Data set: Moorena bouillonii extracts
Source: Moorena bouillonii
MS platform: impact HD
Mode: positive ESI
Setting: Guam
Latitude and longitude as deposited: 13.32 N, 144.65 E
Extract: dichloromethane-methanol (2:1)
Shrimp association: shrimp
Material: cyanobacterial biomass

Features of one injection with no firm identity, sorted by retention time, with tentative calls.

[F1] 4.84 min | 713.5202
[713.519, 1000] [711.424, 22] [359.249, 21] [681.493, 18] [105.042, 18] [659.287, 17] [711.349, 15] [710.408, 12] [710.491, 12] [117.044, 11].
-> Mass differences fit CH4O to 681.493. By mass alone: 117.044 C7H5N2+.

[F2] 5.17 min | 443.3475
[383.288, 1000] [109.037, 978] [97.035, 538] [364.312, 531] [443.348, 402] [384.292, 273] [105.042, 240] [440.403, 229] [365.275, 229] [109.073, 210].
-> Not annotated.

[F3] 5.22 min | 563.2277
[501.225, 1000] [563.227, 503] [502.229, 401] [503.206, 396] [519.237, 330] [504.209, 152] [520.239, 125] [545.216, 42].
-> Mass differences fit CO2 to 519.237, C2H4O2 to 503.206.

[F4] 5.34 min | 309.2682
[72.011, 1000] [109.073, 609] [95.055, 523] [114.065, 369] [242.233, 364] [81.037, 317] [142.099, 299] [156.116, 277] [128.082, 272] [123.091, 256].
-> No annotation.

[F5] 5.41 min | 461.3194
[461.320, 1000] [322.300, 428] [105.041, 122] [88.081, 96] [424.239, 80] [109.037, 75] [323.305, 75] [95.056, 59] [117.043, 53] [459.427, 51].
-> Unknown.

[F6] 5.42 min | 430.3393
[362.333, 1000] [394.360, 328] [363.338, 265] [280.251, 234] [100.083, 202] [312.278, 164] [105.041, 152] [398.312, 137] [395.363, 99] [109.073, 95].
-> Mass differences fit CH4O to 398.312.

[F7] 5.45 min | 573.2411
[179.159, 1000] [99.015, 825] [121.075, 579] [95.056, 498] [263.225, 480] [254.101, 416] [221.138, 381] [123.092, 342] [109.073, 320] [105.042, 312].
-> By mass alone: 123.092 C7H11N2+.

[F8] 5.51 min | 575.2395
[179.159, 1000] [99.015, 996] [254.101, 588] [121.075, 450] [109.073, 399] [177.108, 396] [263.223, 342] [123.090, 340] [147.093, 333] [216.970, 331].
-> By mass alone: 121.075 C7H9N2+.

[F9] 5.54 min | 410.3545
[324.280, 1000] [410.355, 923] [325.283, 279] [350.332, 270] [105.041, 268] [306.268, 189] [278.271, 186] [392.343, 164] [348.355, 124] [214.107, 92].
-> Mass differences fit H2O to 392.343, C2H4O2 to 350.332.

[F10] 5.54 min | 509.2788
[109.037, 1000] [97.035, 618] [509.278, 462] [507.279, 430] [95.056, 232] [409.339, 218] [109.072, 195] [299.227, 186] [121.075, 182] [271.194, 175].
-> No confident match or formula.

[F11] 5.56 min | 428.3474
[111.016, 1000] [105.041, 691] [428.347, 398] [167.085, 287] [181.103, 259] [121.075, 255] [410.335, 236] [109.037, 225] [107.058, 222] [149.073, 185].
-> Mass differences fit H2O to 410.335.

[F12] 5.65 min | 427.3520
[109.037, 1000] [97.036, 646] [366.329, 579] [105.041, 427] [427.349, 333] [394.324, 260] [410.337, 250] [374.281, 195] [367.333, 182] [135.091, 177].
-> By mass alone: 135.091 C8H11N2+.

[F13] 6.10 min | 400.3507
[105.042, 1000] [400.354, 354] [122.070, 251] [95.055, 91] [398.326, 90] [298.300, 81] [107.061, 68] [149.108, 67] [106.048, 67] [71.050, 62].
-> By mass alone: 107.061 C6H7N2+.

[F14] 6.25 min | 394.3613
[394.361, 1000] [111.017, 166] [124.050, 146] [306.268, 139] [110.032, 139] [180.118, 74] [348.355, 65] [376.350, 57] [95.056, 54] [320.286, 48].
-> Mass differences fit H2O to 376.350, CH2O2 to 348.355.

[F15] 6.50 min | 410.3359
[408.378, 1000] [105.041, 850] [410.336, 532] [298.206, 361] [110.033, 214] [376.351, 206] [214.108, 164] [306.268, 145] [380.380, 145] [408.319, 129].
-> No annotation.
